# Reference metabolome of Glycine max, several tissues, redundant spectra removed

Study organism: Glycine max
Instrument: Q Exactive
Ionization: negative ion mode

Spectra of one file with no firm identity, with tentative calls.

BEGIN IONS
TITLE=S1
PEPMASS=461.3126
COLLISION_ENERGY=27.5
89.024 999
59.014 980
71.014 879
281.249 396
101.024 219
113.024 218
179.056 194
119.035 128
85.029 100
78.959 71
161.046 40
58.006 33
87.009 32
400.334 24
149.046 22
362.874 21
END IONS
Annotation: Tentative formulas, best first: C24H45O8- 0.84; C25H41N4O4- 0.11. Assuming C24H45O8-: fragment formulas: 281.249 C18H33O2-, 179.056 C6H11O6-, 161.046 C6H9O5-, 119.035 C4H7O4-, 113.024 C5H5O3-, 101.024 C4H5O3-, 89.024 C3H5O3-, 85.029 C4H5O2-, 71.014 C3H3O2-, 59.014 C2H3O2-. Mass differences fit C6H12O6 to 281.249.

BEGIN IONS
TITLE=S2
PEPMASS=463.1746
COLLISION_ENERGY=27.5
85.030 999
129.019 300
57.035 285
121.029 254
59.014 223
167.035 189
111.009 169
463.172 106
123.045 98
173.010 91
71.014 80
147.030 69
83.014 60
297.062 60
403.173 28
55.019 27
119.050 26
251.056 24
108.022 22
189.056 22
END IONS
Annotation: Fragments with one fitting formula: 147.030 C5H7O5-, 129.019 C5H5O4-, 123.045 C7H7O2-, 111.009 C5H3O3-, 85.030 C4H5O2-, 83.014 C4H3O2-, 71.014 C3H3O2-, 59.014 C2H3O2-, 57.035 C3H5O-.

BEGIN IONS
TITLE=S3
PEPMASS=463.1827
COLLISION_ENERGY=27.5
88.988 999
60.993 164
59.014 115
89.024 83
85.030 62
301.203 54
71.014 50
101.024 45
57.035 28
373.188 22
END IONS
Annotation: Tentative composition C20H31O12-.
Annotated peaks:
  m/z 59.014 C2H3O2-
  m/z 60.993 CHO3-
  m/z 71.014 C3H3O2-
  m/z 85.030 C4H5O2-
  m/z 88.988 C2HO4-
  m/z 89.024 C3H5O3-
  m/z 101.024 C4H5O3-

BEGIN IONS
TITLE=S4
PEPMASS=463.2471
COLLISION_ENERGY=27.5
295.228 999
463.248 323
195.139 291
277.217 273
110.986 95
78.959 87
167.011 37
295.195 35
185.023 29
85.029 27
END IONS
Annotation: C22H40O8P-; most likely C22H41O8P as [M-H]-. No structure assigned.
Annotated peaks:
  m/z 78.959 O3P-
  m/z 110.986 CH4O4P-
  m/z 195.139 C12H19O2-
  m/z 277.217 C18H29O2-
  m/z 295.228 C18H31O3-
  m/z 463.248 C22H40O8P- precursor
Chance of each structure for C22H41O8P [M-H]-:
  17% CCCCCC1OC1CC=CCCCCCCCC(=O)OCC(O)COP(=O)(O)OC (in silico)
  3% CCCCCC(O)C=CC=CCCCCCCCC(=O)OC(CO)COP(=O)(O)OC (in silico)
  80% something else

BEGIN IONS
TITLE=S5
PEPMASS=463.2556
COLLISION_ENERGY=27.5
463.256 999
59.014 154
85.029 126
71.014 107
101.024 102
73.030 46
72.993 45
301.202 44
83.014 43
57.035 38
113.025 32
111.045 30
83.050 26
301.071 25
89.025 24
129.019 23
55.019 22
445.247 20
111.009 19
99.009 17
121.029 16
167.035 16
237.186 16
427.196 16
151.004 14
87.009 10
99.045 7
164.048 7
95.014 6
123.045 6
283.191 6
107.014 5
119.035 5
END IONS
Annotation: C22H39O10-; most likely C22H40O10 as [M-H]-. No structure assigned.
Annotated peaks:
  m/z 55.019 C3H3O-
  m/z 57.035 C3H5O-
  m/z 59.014 C2H3O2-
  m/z 71.014 C3H3O2-
  m/z 72.993 C2HO3-
  m/z 73.030 C3H5O2-
  m/z 83.014 C4H3O2-
  m/z 83.050 C5H7O-
  m/z 85.029 C4H5O2-
  m/z 87.009 C3H3O3-
  m/z 89.025 C3H5O3-
  m/z 99.009 C4H3O3-
  m/z 99.045 C5H7O2-
  m/z 101.024 C4H5O3-
  m/z 111.009 C5H3O3-
  m/z 111.045 C6H7O2-
  m/z 113.025 C5H5O3-
  m/z 121.029 C7H5O2-
  m/z 129.019 C5H5O4-
  m/z 167.035 C8H7O4-
  m/z 237.186 C15H25O2-
  m/z 301.202 C16H29O5-
  m/z 463.256 C22H39O10- precursor

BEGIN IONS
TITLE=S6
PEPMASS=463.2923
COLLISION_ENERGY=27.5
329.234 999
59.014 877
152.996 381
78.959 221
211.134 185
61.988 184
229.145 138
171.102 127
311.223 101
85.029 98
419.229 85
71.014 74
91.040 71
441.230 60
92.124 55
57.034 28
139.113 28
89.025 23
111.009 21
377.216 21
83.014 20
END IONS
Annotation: Tentative composition C23H43O9-.
Annotated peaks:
  m/z 59.014 C2H3O2-
  m/z 71.014 C3H3O2-
  m/z 85.029 C4H5O2-
  m/z 91.040 C3H7O3-
  m/z 171.102 C9H15O3-
  m/z 211.134 C12H19O3-
  m/z 229.145 C12H21O4-
  m/z 311.223 C18H31O4-
  m/z 329.234 C18H33O5-
  m/z 419.229 C20H35O9- (C3H8 lost)

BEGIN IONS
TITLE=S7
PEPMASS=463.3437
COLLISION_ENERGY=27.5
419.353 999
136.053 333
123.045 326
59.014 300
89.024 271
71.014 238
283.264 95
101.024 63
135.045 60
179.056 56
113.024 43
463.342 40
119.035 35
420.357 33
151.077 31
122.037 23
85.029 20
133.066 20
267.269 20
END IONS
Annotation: Tentative composition C28H47O5-.
Annotated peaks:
  m/z 59.014 C2H3O2-
  m/z 71.014 C3H3O2-
  m/z 89.024 C3H5O3-
  m/z 101.024 C4H5O3-
  m/z 113.024 C5H5O3-
  m/z 123.045 C7H7O2-
  m/z 135.045 C8H7O2-
  m/z 136.053 C8H8O2-•
  m/z 283.264 C18H35O2-
  m/z 419.353 C27H47O3- (CO2 lost)
  m/z 463.342 C28H47O5- precursor

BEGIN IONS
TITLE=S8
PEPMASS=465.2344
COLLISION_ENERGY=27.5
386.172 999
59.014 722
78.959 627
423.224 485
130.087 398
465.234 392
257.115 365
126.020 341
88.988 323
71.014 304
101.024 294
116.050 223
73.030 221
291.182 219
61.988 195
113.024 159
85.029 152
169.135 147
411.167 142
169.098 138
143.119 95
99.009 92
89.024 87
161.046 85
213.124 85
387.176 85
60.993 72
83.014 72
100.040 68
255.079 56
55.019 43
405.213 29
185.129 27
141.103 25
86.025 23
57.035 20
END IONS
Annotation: Mass differences fit C2H2O to 423.224. Fragments with one fitting formula: 169.135 C9H17N2O-, 169.098 C8H13N2O2-, 143.119 C7H15N2O-, 130.087 C6H12NO2-, 126.020 C5H4NO3-, 116.050 C8H6N-, 113.024 C5H5O3-, 101.024 C4H5O3-, 100.040 C4H6NO2-, 99.009 C4H3O3-, 89.024 C3H5O3-, 85.029 C4H5O2-, 83.014 C4H3O2-, 73.030 C3H5O2-, 71.014 C3H3O2-, 59.014 C2H3O2-.

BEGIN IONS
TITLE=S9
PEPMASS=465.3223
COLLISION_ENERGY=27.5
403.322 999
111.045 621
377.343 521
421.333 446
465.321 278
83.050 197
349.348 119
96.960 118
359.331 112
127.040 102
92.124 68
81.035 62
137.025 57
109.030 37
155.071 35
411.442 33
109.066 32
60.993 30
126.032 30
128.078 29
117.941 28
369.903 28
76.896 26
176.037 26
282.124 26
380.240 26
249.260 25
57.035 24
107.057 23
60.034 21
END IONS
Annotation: C27H45O6-; most likely C27H46O6 as [M-H]-. No structure assigned.
Annotated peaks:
  m/z 81.035 C5H5O-
  m/z 83.050 C5H7O-
  m/z 111.045 C6H7O2-
  m/z 127.040 C6H7O3-
  m/z 137.025 C7H5O3-
  m/z 349.348 C24H45O-
  m/z 359.331 C25H43O-
  m/z 377.343 C25H45O2- (C2O4 lost)
  m/z 403.322 C26H43O3- (CH2O3 lost)
  m/z 421.333 C26H45O4- (CO2 lost)
  m/z 465.321 C27H45O6- precursor

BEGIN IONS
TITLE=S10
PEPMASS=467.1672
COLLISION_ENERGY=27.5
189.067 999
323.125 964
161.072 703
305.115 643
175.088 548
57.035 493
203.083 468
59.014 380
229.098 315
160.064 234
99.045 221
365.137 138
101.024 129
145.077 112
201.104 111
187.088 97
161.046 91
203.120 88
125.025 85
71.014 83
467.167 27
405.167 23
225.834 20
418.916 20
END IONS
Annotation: Tentative composition C21H27N2O10-.
Annotated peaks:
  m/z 57.035 C3H5O-
  m/z 59.014 C2H3O2-
  m/z 71.014 C3H3O2-
  m/z 99.045 C5H7O2-
  m/z 101.024 C4H5O3-
  m/z 125.025 C6H5O3-
  m/z 145.077 C9H9N2-
  m/z 160.064 C9H8N2O-•
  m/z 161.046 C6H9O5-
  m/z 161.072 C9H9N2O-
  m/z 175.088 C10H11N2O-
  m/z 187.088 C11H11N2O-
  m/z 189.067 C10H9N2O2-
  m/z 201.104 C12H13N2O-
  m/z 203.083 C11H11N2O2-
  m/z 203.120 C12H15N2O-
  m/z 229.098 C13H13N2O2-
  m/z 305.115 C15H17N2O5-
  m/z 323.125 C15H19N2O6-
  m/z 467.167 C21H27N2O10- precursor

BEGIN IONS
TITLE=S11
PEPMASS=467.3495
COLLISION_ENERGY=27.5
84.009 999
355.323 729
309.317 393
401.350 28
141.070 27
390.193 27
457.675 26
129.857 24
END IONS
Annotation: Tentative formulas, best first: C26H47N2O5- 0.71. Assuming C26H47N2O5-: assigned ions: 355.323 C22H43O3-, 309.317 C21H41O-, 84.009 C3H2NO2-.

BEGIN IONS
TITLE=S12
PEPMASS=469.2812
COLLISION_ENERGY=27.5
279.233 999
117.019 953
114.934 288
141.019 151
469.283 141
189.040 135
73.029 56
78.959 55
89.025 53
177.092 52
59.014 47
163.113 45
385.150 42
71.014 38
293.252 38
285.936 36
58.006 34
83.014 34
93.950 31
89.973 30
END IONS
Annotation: Tentative composition C25H41O8-.
Annotated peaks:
  m/z 59.014 C2H3O2-
  m/z 73.029 C3H5O2-
  m/z 89.025 C3H5O3-
  m/z 117.019 C4H5O4-
  m/z 141.019 C6H5O4-
  m/z 163.113 C11H15O-
  m/z 177.092 C11H13O2-
  m/z 189.040 C7H9O6-
  m/z 279.233 C18H31O2-
  m/z 469.283 C25H41O8- precursor

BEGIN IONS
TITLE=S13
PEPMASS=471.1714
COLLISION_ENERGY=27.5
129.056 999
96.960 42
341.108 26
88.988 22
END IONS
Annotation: Tentative composition C18H31O14-.
Annotated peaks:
  m/z 129.056 C6H9O3-
Chance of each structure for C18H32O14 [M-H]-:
  20% OCC1OC(OC2C(CO)OC(OC3CCC(O)C(O)C3O)C(O)C2O)C(O)C(O)C1O
  4% CC(C)(CO)C(O)C(=O)OCC1OC(OC2C(CO)OC(O)C(O)C2O)C(O)C(O)C1O
  76% something else

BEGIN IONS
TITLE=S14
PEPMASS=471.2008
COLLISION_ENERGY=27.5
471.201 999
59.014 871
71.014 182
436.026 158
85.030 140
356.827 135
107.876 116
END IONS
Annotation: Tentative formulas, best first: C19H36O11P- 0.17. Fragments with one fitting formula: 85.030 C4H5O2-, 71.014 C3H3O2-, 59.014 C2H3O2-.

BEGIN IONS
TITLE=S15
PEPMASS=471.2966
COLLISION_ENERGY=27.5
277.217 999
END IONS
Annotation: C25H43O8-; most likely C25H44O8 as [M-H]-. No structure assigned.
Annotated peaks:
  m/z 277.217 C18H29O2-

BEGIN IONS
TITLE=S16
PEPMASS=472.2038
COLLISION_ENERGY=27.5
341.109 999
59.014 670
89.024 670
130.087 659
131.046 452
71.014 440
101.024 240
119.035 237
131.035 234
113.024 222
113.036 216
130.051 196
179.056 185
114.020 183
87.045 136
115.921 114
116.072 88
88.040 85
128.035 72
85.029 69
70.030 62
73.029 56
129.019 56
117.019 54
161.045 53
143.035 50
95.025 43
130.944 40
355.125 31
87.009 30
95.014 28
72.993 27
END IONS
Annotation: Fragments with one fitting formula: 131.035 C5H7O4-, 130.087 C6H12NO2-, 130.051 C5H8NO3-, 129.019 C5H5O4-, 128.035 C5H6NO3-, 119.035 C4H7O4-, 117.019 C4H5O4-, 116.072 C5H10NO2-, 114.020 C4H4NO3-, 113.036 C4H5N2O2-, 113.024 C5H5O3-, 101.024 C4H5O3-, 89.024 C3H5O3-, 88.040 C3H6NO2-, 87.045 C4H7O2-, 85.029 C4H5O2-, 73.029 C3H5O2-, 71.014 C3H3O2-, 70.030 C3H4NO-, 59.014 C2H3O2-.
